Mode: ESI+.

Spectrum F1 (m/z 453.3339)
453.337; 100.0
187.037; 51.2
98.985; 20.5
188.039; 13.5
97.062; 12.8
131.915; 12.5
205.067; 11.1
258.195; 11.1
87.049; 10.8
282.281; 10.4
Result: Tentative composition C30H45O3+. This scan alone may not settle the call. Much of the strong signal is not assigned to this ion. It comes off at 9.2 min.

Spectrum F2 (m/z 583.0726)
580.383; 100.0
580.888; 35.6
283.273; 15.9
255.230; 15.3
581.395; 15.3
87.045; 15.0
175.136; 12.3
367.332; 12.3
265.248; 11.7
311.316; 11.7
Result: Small ions: 87.045 C4H7O2+. Formula: undetermined. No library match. It comes off at 9.1 min.

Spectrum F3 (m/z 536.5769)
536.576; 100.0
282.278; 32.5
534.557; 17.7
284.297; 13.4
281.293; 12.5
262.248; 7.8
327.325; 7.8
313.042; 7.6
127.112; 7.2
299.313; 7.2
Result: Tentative composition C36H74NO+. It comes off at 9.5 min.

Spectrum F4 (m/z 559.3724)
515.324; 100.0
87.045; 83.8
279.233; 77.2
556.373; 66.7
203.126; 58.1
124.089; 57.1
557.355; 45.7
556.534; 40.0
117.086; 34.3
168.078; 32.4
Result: Formula: undetermined. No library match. It comes off at 9.5 min.

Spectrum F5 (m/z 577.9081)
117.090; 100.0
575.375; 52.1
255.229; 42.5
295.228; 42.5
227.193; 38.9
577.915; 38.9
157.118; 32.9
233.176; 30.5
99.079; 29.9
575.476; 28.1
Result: Formula: undetermined. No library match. It comes off at 9.1 min.

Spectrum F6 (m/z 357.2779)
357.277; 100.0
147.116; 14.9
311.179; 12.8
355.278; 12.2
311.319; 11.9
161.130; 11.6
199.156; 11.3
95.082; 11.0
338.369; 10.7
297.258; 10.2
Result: Ion formula C24H37O2+; adduct and structure open. This scan alone may not settle the call. It comes off at 8.9 min.

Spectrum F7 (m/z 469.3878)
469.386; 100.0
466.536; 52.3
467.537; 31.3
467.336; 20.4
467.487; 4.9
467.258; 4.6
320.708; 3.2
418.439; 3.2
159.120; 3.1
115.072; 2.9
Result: Tentative composition C26H54NaO5+. This ion alone may not settle the call. Much of the strong signal is not assigned to this ion. It comes off at 8.5 min.

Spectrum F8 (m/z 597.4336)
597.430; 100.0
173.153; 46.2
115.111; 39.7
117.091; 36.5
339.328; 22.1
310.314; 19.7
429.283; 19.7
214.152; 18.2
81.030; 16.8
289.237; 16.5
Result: Tentative composition C32H62NaO8+. This ion alone may not settle the call. It comes off at 8.7 min.

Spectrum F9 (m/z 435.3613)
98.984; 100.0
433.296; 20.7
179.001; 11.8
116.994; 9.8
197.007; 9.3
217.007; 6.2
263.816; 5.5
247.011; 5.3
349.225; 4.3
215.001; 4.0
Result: [M+H]+ of C24H51O4P; best candidate, uncertain: Tris(2-ethylhexyl)phosphate, CCCCC(CC)COP(=O)(OCC(CC)CCCC)OCC(CC)CCCC. Likely class: Organic phosphoric acids and derivatives. It comes off at 8.8 min.
Ranked candidates for C24H51O4P [M+H]+: Tris(2-ethylhexyl)phosphate, CCCCC(CC)COP(=O)(OCC(CC)CCCC)OCC(CC)CCCC 0.63; dodecyl dihexyl phosphate, CCCCCCCCCCCCOP(=O)(OCCCCCC)OCCCCCC 0.08; trioctyl phosphate, CCCCCCCCOP(=O)(OCCCCCCCC)OCCCCCCCC 0.06; didodecyl hydrogen phosphate, CCCCCCCCCCCCOP(=O)(O)OCCCCCCCCCCCC 0.03; none of these 0.20

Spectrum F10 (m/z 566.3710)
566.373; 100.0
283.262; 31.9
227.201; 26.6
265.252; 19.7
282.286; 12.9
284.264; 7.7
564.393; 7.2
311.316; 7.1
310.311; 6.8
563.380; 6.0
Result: Formula candidates: C31H52NO8+ (score 0.08, explains 49%). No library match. It comes off at 8.7 min.

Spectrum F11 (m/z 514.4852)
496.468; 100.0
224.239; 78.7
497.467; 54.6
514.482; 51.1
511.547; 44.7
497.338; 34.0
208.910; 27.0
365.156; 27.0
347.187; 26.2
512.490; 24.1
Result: Ion formula C31H64NO4+; adduct and structure open. This scan alone may not settle the call. Much of the strong signal is not assigned to this ion. It comes off at 8.9 min.

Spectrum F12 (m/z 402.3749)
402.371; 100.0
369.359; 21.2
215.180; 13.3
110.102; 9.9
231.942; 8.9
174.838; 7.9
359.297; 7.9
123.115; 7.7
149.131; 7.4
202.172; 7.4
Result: Tentative composition C27H48NO+. This scan alone may not settle the call. It comes off at 9.4 min.

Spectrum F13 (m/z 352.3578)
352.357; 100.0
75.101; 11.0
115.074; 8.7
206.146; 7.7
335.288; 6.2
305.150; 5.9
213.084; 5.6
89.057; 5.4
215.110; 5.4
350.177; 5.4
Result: Tentative composition C23H46NO+. This scan alone may not settle the call. It comes off at 8.5 min.

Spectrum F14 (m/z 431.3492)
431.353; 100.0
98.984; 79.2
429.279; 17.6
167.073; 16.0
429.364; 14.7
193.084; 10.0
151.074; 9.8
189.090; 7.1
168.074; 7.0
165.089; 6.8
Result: Tentative composition C28H47O3+. This scan alone may not settle the call. Much of the strong signal is not assigned to this ion. It comes off at 9.2 min.

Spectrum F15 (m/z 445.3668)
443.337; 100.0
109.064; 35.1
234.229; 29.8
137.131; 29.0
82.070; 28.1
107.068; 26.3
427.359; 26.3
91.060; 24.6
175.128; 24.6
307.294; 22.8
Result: Tentative composition C29H49O3+. It comes off at 9.0 min.

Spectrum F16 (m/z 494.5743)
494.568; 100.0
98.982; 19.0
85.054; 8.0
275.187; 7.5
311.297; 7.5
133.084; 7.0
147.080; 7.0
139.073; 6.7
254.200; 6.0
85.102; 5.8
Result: Small ions: 85.102 C6H13+. Formula: undetermined. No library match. It comes off at 8.5 min.

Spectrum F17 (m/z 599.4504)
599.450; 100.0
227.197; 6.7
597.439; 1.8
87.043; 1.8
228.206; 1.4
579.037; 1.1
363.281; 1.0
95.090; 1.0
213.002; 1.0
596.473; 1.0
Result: Tentative composition C32H64NaO8+. This ion alone may not settle the call. It comes off at 8.6 min.

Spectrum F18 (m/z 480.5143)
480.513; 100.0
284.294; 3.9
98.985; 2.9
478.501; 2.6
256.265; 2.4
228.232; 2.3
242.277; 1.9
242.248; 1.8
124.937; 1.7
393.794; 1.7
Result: Tentative composition C32H66NO+. It comes off at 9.4 min.

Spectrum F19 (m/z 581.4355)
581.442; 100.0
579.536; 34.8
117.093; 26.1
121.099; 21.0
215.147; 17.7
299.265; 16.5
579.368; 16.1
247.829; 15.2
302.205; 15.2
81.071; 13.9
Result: Tentative composition C32H62NaO7+. This ion alone may not settle the call. Much of the strong signal is not assigned to this ion. It comes off at 9.2 min.

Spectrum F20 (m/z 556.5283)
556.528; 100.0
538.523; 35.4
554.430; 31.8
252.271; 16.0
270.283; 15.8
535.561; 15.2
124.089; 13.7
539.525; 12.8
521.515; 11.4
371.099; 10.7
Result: Tentative composition C34H70NO4+. It comes off at 9.3 min.

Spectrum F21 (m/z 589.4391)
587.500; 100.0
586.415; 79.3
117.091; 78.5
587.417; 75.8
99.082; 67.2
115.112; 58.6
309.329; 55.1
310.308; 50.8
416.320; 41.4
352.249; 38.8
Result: Small ions: 117.091 C6H13O2+, 115.112 C7H15O+. Formula: undetermined. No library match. It comes off at 8.7 min.

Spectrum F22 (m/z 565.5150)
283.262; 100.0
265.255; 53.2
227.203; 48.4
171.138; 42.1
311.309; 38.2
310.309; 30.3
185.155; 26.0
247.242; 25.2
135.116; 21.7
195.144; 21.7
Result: Ion formula C36H69O4+; adduct and structure open. This scan alone may not settle the call. Much of the strong signal is not assigned to this ion. It comes off at 8.7 min.

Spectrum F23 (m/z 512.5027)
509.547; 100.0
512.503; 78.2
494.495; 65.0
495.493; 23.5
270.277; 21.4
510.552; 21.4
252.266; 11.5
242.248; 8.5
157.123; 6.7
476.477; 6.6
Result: Peaks explained: 494.495 C32H64NO2+, 270.277 C17H36NO+, 242.248 C15H32NO+. Ion formula C32H66NO3+; adduct and structure open. It comes off at 9.4 min.

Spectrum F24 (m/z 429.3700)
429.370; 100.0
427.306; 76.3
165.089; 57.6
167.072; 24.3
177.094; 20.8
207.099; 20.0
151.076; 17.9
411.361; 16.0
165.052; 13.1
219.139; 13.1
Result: Tentative composition C29H49O2+. This scan alone may not settle the call. It comes off at 9.2 min.

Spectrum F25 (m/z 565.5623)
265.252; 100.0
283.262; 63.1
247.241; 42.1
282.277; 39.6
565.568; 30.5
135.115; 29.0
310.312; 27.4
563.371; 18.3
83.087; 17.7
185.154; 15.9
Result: Tentative composition C36H73N2O2+. This scan alone may not settle the call. It comes off at 8.8 min.

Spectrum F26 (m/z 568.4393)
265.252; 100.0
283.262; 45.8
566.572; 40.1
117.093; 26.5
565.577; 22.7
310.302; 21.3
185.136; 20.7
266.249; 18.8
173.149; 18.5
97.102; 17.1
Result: Small ions: 97.102 C7H13+. Formula: undetermined. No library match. It comes off at 8.6 min.

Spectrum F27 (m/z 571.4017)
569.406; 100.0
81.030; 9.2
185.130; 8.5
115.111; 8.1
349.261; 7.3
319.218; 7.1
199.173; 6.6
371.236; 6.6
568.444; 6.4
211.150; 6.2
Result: Formula: undetermined. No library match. It comes off at 8.5 min.

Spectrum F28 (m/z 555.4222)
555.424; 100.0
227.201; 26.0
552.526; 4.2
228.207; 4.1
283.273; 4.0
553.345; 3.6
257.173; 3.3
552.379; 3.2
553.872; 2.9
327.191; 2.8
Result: Tentative composition C30H60NaO7+. It comes off at 8.7 min.

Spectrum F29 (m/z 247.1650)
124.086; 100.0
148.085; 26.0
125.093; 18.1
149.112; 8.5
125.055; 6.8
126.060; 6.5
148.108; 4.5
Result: Tentative composition C12H19N6+. This scan alone may not settle the call. It comes off at 9.5 min.

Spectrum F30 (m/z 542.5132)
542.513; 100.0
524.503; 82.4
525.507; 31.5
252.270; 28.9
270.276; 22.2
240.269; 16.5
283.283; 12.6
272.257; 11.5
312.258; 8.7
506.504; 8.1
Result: Neutral losses: H2O to 524.503. Assigned ions: 524.503 C33H66NO3+, 272.257 C16H34NO2+, 240.269 C16H34N+. Probably Cer 33:0;O3, C33H67NO4, as [M+H]+. It comes off at 9.4 min.

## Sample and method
Organism or sample type: Homo sapiens
Mass spectrometer: maXis impact HD
Extract: 90% ethanol-water
Material: stool (fecal swab)
Method: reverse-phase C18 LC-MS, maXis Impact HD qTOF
Dataset: American Gut Phase 1 - Metabolomics
Tags: human, stool, fecal, metabolome
Accession: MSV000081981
